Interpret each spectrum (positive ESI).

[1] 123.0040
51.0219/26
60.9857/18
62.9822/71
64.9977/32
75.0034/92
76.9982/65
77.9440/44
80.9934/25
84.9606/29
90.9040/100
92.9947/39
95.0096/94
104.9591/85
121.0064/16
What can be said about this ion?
Mass differences fit CO to 95.0096, C2H2O to 80.9934, CH2O2 to 76.9982, C2H4O2 to 62.9822. RT 21.9 min.

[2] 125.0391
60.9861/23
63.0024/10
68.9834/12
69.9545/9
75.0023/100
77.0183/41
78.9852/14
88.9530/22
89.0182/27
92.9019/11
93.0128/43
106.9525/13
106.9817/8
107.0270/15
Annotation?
Likely aluminium adduct ion: AlC2H10O4+. RT 21.9 min.

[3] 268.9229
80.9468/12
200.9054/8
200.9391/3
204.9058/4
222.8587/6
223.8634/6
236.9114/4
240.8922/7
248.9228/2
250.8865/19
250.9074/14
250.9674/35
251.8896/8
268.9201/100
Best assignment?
Mass differences fit C2H4 to 240.8922, CH2O2 + H2O to 204.9058. RT 21.9 min.

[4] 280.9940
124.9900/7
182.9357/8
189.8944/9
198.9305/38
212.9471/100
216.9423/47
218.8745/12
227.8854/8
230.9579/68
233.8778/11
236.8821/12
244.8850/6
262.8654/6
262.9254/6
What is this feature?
Likely inorganic or metal-containing ion. RT 21.9 min.

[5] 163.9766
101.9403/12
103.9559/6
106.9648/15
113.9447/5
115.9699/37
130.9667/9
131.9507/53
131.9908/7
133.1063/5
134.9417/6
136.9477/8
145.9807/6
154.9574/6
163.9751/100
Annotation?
Likely inorganic or metal-containing ion. This scan alone may not settle the call. RT 21.9 min.

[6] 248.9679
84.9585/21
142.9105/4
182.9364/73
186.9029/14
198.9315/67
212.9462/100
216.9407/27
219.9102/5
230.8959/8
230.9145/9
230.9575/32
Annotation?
Likely inorganic or metal-containing ion. RT 22.0 min.

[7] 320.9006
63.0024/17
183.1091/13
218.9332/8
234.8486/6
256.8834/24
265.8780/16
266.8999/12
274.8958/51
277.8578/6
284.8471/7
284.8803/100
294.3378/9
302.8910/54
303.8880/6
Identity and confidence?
Best ion formula, uncertain: C5H7BrO9P+. RT 22.0 min.
Peak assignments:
- 302.8910 C5H5BrO8P+ (H2O lost)
- 284.8803 C5H3BrO7P+ (2 H2O lost)
- 274.8958 C4H5BrO7P+ (CH2O2 lost)

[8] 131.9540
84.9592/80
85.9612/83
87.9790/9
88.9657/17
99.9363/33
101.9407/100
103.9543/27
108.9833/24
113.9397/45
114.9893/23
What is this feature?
Likely inorganic or metal-containing ion. RT 22.0 min.

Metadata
Organism: Mus musculus
Acquired on: 6545 Q-TOF LC/MS
Extract: chloroform-methanol-water (1:3:1)
Latitude and longitude as deposited: 40.00 N, 83.02 W
Treatment: LPS ARDS plus IL4 engineered EVs
Material: bronchoalveolar lavage fluid
Health: ARDS model
Project: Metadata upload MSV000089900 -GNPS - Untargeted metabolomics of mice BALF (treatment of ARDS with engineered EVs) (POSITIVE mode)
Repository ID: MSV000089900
